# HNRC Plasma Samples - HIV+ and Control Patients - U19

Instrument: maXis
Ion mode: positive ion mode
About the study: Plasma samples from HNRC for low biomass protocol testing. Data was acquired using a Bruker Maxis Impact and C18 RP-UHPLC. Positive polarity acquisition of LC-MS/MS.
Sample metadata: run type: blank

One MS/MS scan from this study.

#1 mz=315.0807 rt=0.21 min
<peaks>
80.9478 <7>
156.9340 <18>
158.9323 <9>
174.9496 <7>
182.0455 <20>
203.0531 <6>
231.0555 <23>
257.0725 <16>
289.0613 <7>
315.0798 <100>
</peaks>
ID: Best ion formula, uncertain: C10H16N2NaO8+.
